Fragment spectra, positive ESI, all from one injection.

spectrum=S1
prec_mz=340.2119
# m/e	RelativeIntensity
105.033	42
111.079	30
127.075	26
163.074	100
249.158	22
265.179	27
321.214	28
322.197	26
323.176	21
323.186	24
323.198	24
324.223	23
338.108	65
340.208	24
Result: Ion formula probably C18H30NO5+. Observed at 3.5 min.

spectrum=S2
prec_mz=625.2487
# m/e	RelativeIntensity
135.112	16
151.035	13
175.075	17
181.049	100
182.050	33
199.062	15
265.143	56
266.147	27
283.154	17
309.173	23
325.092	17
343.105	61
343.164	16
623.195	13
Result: Ion formula probably C30H41O14+. A better scan would help confirm this. Observed at 3.5 min.

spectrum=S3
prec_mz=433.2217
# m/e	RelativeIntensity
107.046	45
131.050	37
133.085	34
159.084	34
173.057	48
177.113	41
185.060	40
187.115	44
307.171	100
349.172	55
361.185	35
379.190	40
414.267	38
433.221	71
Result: Ion formula probably C24H33O7+. A better scan would help confirm this. Much of the strong signal is not assigned to this ion. Observed at 3.8 min.

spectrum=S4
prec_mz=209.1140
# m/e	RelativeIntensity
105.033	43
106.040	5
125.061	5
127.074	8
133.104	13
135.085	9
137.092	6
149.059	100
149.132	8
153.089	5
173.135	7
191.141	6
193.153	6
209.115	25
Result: Ion formula probably C10H18NaO3+. Another ion of the same compound would help confirm this. Much of the strong signal is not assigned to this ion. Observed at 3.6 min.

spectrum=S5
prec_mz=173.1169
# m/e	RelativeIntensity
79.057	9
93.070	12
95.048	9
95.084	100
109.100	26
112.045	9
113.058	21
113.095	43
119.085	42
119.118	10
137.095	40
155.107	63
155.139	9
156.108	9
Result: Ion formula probably C9H17O3+. A better scan would help confirm this. Much of the strong signal is not assigned to this ion. Observed at 3.6 min.

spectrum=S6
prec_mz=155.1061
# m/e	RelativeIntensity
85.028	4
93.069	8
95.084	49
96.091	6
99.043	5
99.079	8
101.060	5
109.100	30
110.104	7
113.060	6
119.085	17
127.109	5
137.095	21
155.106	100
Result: C9H15O2+; most likely C9H14O2 as [M+H]+. No structure assigned. (p = 0.96). Observed at 3.6 min.
Fragment ions: 85.028 C4H5O2+ (loss of C5H10) | 93.069 C7H9+ (loss of C2H6O2) | 99.043 C5H7O2+ (loss of C4H8) | 101.060 C5H9O2+ (loss of C4H6) | 109.100 C8H13+ (loss of CH2O2) | 113.060 C6H9O2+ (loss of C3H6) | 119.085 C9H11+ (loss of 2 H2O) | 137.095 C9H13O+ (loss of H2O) | 155.106 C9H15O2+ (precursor)
Structure candidates for C9H14O2 [M+H]+, most likely first: Octahydrocoumarin, trans-(-)-, O=C1CCC2CCCCC2O1 0.33 | 5-pent-1-enyloxolan-2-one, CCCC=CC1CCC(=O)O1 0.18 | 5-(3-methylbut-1-enyl)oxolan-2-one, CC(C)C=CC1CCC(=O)O1 0.05 | 5-(2,2-dimethylcyclopropyl)oxolan-2-one, CC1(C)CC1C1CCC(=O)O1 0.03 | other 0.41

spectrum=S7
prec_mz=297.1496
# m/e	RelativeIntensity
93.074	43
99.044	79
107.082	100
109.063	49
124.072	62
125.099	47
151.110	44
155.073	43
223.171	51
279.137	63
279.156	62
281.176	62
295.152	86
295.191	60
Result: Composition C19H21O3+; not identified further. A better scan would help confirm this. Much of the strong signal is not assigned to this ion. Observed at 3.5 min.

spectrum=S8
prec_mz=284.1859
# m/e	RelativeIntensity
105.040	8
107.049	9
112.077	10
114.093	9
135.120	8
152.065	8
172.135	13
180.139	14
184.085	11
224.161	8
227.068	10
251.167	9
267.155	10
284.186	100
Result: Ion formula probably C15H26NO4+. Observed at 3.6 min.

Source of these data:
Organism or sample type: Homo sapiens
MS platform: maXis
Preparation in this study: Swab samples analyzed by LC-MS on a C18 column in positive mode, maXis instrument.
Method: C18 column, positive mode, maXis
Material: skin swab, ear
Dataset: Surferbiome London
Accession: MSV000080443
